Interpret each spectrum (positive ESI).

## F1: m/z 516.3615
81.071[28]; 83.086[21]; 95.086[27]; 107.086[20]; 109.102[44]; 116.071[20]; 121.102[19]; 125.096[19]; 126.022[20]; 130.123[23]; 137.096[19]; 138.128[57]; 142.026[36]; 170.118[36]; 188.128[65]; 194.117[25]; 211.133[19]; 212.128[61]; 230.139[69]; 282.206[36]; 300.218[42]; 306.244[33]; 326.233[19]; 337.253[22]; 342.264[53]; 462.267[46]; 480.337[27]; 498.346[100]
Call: Small ions: 138.128 C9H16N+, 121.102 C9H13+, 116.071 C5H10NO2+, 109.102 C8H13+, 107.086 C8H11+, 95.086 C7H11+, 83.086 C6H11+, 81.071 C6H9+. tR 6.1 min.

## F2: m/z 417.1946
81.071[8] C6H9+; 84.082[4]; 86.097[4]; 95.086[5] C7H11+; 99.081[6] C6H11O+; 105.070[4] C8H9+; 107.086[5] C8H11+; 109.102[6] C8H13+; 121.102[6] C9H13+; 125.096[5] C8H13O+; 130.050[5]; 170.118[8]; 195.100[7] C9H16NaO3+; 257.150[6]; 258.153[10]; 271.206[4]; 301.214[30]; 317.209[59]; 319.225[100] C18H32NaO3+ (loss of H2O4S); 335.219[12] C18H32NaO4+ (loss of H2O3S); 345.187[9]; 364.213[5]; 376.084[4]; 381.315[5]; 382.223[19]; 399.178[5]; 399.331[5]; 400.233[24]
Call: Best ion formula, uncertain: C18H34NaO7S+. A better scan would help confirm this. tR 5.6 min.

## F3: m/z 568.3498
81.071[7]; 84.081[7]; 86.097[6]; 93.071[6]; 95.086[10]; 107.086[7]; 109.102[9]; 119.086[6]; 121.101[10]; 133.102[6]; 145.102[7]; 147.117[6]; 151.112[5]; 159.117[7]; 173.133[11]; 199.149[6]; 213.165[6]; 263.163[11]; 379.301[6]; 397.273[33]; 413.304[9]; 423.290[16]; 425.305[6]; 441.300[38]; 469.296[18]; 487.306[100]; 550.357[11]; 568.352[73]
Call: Small ions: 173.133 C13H17+, 159.117 C12H15+, 147.117 C11H15+, 145.102 C11H13+, 133.102 C10H13+, 121.101 C9H13+, 119.086 C9H11+, 109.102 C8H13+, 107.086 C8H11+, 95.086 C7H11+, 93.071 C7H9+, 86.097 C5H12N+, 84.081 C5H10N+, 81.071 C6H9+. tR 6.5 min.

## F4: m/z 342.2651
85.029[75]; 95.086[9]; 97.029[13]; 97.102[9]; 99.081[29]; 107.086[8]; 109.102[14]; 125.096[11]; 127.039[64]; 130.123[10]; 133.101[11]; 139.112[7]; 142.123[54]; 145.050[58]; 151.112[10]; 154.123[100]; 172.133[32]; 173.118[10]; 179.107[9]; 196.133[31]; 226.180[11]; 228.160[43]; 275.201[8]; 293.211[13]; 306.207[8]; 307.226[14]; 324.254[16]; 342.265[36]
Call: Losses from the precursor: H2O to 324.254. Small ions: 133.101 C10H13+, 109.102 C8H13+, 107.086 C8H11+, 99.081 C6H11O+, 97.102 C7H13+, 97.029 C5H5O2+, 95.086 C7H11+, 85.029 C4H5O2+. tR 6.2 min.

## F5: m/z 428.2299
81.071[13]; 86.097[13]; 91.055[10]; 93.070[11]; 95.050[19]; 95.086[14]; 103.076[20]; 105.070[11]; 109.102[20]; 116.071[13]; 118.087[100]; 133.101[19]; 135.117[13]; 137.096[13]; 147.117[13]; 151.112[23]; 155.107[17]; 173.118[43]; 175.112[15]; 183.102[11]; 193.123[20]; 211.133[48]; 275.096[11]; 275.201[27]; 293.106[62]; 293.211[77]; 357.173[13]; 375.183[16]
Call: Small ions: 147.117 C11H15+, 135.117 C10H15+, 133.101 C10H13+, 118.087 C5H12NO2+, 116.071 C5H10NO2+, 109.102 C8H13+, 105.070 C8H9+, 103.076 C5H11O2+, 95.086 C7H11+, 95.050 C6H7O+, 93.070 C7H9+, 91.055 C7H7+, 86.097 C5H12N+, 81.071 C6H9+. Candidate ion formulas, none certain: C21H34NO8+ (89% of fragment height). tR 5.5 min.

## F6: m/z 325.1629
79.055[2] C6H7+; 81.071[6] C6H9+; 83.050[3] C5H7O+; 85.029[17] C4H5O2+; 93.071[4] C7H9+; 95.086[8] C7H11+; 97.029[3] C5H5O2+; 97.065[3] C6H9O+; 105.070[3] C8H9+; 107.086[4] C8H11+; 109.102[4] C8H13+; 119.086[3] C9H11+; 121.102[3] C9H13+; 123.081[3] C8H11O+; 125.096[3] C8H13O+; 127.039[15] C6H7O3+; 133.101[3] C10H13+; 135.081[3] C9H11O+; 137.096[3] C9H13O+; 145.050[9] C6H9O4+; 166.087[6]; 215.143[3]; 261.185[3]; 271.170[4]; 289.179[9]; 293.142[4]; 307.190[3]; 325.162[100] C15H26NaO6+ (precursor)
Call: Best ion formula, uncertain: C15H26NaO6+. This ion alone may not settle the call. tR 5.4 min.

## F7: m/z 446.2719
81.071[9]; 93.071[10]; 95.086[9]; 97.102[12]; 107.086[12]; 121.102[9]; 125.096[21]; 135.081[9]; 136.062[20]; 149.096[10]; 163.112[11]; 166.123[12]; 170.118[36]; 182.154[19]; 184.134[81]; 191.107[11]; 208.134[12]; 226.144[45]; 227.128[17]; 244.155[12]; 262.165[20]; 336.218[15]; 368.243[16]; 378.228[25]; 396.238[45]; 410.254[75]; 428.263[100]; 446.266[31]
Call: Losses from the precursor: H2O to 428.263. Candidate ion formulas, none certain: C20H41NNaO8+ (96% of fragment height). The first would be C20H41NO8 as [M+Na]+. If C20H41NNaO8+: main product ions: 428.263 C20H39NNaO7+, 336.218 C19H30NO4+, 262.165 C12H24NO5+, 244.155 C12H22NO4+, 227.128 C12H19O4+, 226.144 C12H20NO3+, 208.134 C12H18NO2+, 191.107 C12H15O2+, 184.134 C10H18NO2+, 182.154 C11H20NO+, 170.118 C9H16NO2+, 166.123 C10H16NO+, 163.112 C11H15O+, 149.096 C10H13O+, 135.081 C9H11O+, 125.096 C8H13O+, 121.102 C9H13+, 107.086 C8H11+, 97.102 C7H13+, 95.086 C7H11+, 93.071 C7H9+, 81.071 C6H9+. tR 6.2 min.

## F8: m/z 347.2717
81.071[4] C6H9+; 84.081[35] C5H10N+; 86.097[3] C5H12N+; 93.071[3] C7H9+; 95.086[4] C7H11+; 105.071[2]; 107.086[3] C8H11+; 109.102[3] C8H13+; 119.086[2]; 121.102[3] C9H13+; 125.096[3]; 130.087[12] C6H12NO2+; 133.101[3]; 139.112[2]; 145.102[3]; 147.117[2]; 153.091[3]; 163.112[2]; 201.091[20]; 218.191[72] C15H24N+; 275.201[7] C18H27O2+ (loss of C3H8N2); 276.204[4]; 283.169[4]; 293.211[5]; 301.228[4] C19H29N2O+ (loss of C2H6O); 302.248[28] C20H32NO+ (loss of CH3NO); 329.176[14]; 347.271[100] C21H35N2O2+ (precursor)
Call: Best ion formula, uncertain: C21H35N2O2+. tR 5.7 min.

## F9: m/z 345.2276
79.055[24] C6H7+; 81.071[47] C6H9+; 93.071[38] C7H9+; 95.086[43] C7H11+; 97.102[23] C7H13+; 105.070[30] C8H9+; 107.086[38] C8H11+; 109.102[31] C8H13+; 119.086[30] C9H11+; 121.102[82] C9H13+; 125.096[29] C8H13O+; 131.086[30] C10H11+; 133.101[29] C10H13+; 135.117[37] C10H15+; 139.112[36] C9H15O+; 145.101[25] C11H13+; 147.117[38] C11H15+; 159.117[47] C12H15+; 161.133[26] C12H17+; 173.133[22] C13H17+; 203.128[27] C10H19O4+; 253.195[73]; 271.206[25]; 273.186[59] C18H25O2+ (loss of H8O4); 281.227[26]; 291.195[72] C18H27O3+ (loss of 3 H2O); 299.237[26]; 327.232[100]
Call: The ion is C18H33O6+. This ion alone may not settle the call. tR 6.0 min.

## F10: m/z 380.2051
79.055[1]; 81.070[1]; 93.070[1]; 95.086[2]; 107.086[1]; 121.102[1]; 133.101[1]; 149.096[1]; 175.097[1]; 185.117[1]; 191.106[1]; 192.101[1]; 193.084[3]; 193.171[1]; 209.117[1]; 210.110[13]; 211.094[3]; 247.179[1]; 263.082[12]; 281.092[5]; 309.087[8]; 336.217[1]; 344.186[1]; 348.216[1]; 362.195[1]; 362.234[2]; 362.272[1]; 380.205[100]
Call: Ion C18H31NNaO6+, likely [M+Na]+ of C18H31NO6; structure open. tR 6.4 min.

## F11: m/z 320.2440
79.055[18] C6H7+; 81.071[91] C6H9+; 91.055[11] C7H7+; 93.071[21] C7H9+; 95.086[12] C7H11+; 97.065[15] C6H9O+; 99.081[39] C6H11O+; 105.070[42] C8H9+; 107.086[11] C8H11+; 109.065[13] C7H9O+; 119.086[12] C9H11+; 121.102[52] C9H13+; 125.060[14] C7H9O2+; 127.076[100] C7H11O2+; 133.101[27] C10H13+; 139.112[27] C9H15O+; 143.070[69] C7H11O3+; 145.086[85] C7H13O3+; 147.117[14] C11H15+; 149.096[13] C10H13O+; 151.112[34] C10H15O+; 161.081[27] C7H13O4+; 167.107[65] C10H15O2+; 185.117[20]; 203.180[29] C15H23+; 231.175[17] C16H23O+ (loss of H11NO4); 249.185[47] C16H25O2+ (loss of H9NO3); 267.196[32] C16H27O3+ (loss of 2 H2O + NH3)
Call: A weak lead: FA 16:1;O3, C16H30O5, [M+NH4]+. tR 5.6 min.

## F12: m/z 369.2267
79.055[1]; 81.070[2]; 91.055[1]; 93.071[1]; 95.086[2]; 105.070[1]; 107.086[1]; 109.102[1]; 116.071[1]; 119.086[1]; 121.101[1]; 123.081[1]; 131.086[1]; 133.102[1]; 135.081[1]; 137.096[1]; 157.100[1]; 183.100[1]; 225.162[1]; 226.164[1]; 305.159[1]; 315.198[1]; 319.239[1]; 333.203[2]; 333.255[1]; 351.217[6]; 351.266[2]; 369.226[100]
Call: Losses from the precursor: H2O to 351.217. Small ions: 133.102 C10H13+, 131.086 C10H11+, 121.101 C9H13+, 119.086 C9H11+, 116.071 C5H10NO2+, 109.102 C8H13+, 107.086 C8H11+, 105.070 C8H9+, 95.086 C7H11+, 93.071 C7H9+, 91.055 C7H7+, 81.070 C6H9+, 79.055 C6H7+. tR 6.2 min.

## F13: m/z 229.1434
79.055[4] C6H7+; 81.071[24] C6H9+; 86.097[6]; 91.055[12] C7H7+; 93.071[5] C7H9+; 95.050[3]; 95.086[4] C7H11+; 97.065[6] C6H9O+; 105.070[18] C8H9+; 107.086[7] C8H11+; 109.065[5] C7H9O+; 109.102[4]; 116.071[12]; 119.086[16] C9H11+; 121.102[13] C9H13+; 123.117[21] C9H15+; 129.070[3]; 133.101[7] C10H13+ (loss of C2H8O4); 147.117[98] C11H15+ (loss of CH6O4); 157.101[18] C12H13+ (loss of H8O4); 165.128[47] C11H17O+ (loss of CH2O2 + H2O); 175.112[22] C12H15O+ (loss of 3 H2O); 193.123[9] C12H17O2+ (loss of 2 H2O); 211.133[7] C12H19O3+ (loss of H2O); 229.144[100] C12H21O4+ (precursor)
Call: Probably FA 12:2;O2, C12H20O4, as [M+H]+. tR 6.0 min.

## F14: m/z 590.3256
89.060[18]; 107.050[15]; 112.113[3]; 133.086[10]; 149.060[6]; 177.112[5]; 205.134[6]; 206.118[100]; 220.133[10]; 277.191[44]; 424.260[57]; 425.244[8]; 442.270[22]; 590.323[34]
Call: Small ions: 107.050 C7H7O+, 89.060 C4H9O2+. tR 5.6 min.

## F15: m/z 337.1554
144.081[4]; 145.029[27] C9H5O2+; 177.055[100] C10H9O3+ feruloyl acylium; 337.160[4]
Call: Likely COc1cc(C=CC(=O)NCCc2c[nH]c3ccccc23)ccc1O (C20H20N2O3, [M+H]+). tR 6.5 min.
Structure candidates for C20H20N2O3 [M+H]+, most likely first: COc1cc(C=CC(=O)NCCc2c[nH]c3ccccc23)ccc1O (0.75); none of these (0.25)

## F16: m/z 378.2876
79.055[28] C6H7+; 81.071[62] C6H9+; 83.050[29] C5H7O+; 83.086[30] C6H11+; 93.070[41] C7H9+; 95.086[80] C7H11+; 99.081[40] C6H11O+; 107.086[24] C8H11+; 109.102[22] C8H13+; 111.081[32] C7H11O+; 125.096[26] C8H13O+; 133.101[41] C10H13+; 135.117[23] C10H15+; 141.091[39] C8H13O2+; 147.117[29] C11H15+; 149.133[25] C11H17+; 153.128[37] C10H17O+; 159.102[50] C8H15O3+; 159.117[22] C12H15+; 173.118[86] C9H17O3+; 177.128[45] C12H17O+; 187.133[23] C10H19O3+; 189.112[41] C9H17O4+; 193.122[28] C12H17O2+; 257.190[26]; 275.201[100] C18H27O2+; 293.211[30] C18H29O3+ (loss of CH11NO3); 307.226[41] C19H31O3+ (loss of H9NO3)
Call: Best ion formula, uncertain: C19H40NO6+. This ion alone may not settle the call. tR 6.4 min.

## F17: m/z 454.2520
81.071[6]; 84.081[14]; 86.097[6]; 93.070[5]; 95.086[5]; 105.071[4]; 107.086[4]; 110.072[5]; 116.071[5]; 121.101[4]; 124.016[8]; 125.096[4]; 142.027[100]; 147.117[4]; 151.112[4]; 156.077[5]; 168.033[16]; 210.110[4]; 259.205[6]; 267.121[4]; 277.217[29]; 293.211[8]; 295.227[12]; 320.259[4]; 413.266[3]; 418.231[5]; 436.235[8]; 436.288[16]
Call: Small ions: 116.071 C5H10NO2+, 86.097 C5H12N+, 84.081 C5H10N+, 81.071 C6H9+. tR 5.4 min.

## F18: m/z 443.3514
81.071[5] C6H9+; 84.081[53] C5H10N+; 89.060[3]; 93.071[4]; 95.086[5] C7H11+; 107.086[3]; 109.102[5] C8H13+; 119.086[4]; 121.101[3]; 130.087[36] C6H12NO2+; 154.123[4] C9H16NO+; 172.134[6] C9H18NO2+; 238.181[6] C14H24NO2+; 240.196[6] C14H26NO2+; 256.191[6] C14H26NO3+; 271.238[27] C15H31N2O2+; 284.186[6] C15H26NO4+; 301.213[100] C15H29N2O4+; 354.251[5]; 372.260[5]; 390.269[3]; 397.196[4]; 425.262[5]; 443.348[29] C24H47N2O5+ (precursor)
Call: Ion C24H47N2O5+, likely [M+H]+ of C24H46N2O5; structure open. Likely class: Carboxylic acids and derivatives. tR 6.1 min.

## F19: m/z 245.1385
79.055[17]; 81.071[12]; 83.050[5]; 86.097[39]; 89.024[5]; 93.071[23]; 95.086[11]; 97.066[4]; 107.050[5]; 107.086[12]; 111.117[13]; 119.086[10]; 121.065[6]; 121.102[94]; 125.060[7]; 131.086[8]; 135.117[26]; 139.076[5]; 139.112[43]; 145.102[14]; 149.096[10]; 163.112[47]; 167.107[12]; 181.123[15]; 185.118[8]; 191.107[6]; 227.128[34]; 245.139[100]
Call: Losses from the precursor: H2O to 227.128, CH2O2 + H2O to 181.123. Small ions: 135.117 C10H15+, 121.102 C9H13+, 111.117 C8H15+, 107.086 C8H11+, 95.086 C7H11+, 93.071 C7H9+, 89.024 C3H5O3+, 86.097 C5H12N+, 81.071 C6H9+, 79.055 C6H7+. tR 6.0 min.

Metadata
Organism or sample type: Mus musculus
Instrument: Q Exactive
Preparation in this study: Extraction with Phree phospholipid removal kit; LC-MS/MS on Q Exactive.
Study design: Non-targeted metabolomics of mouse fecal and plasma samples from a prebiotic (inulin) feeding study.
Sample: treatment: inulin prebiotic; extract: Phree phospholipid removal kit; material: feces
Title: Plasma and Fecal Samples
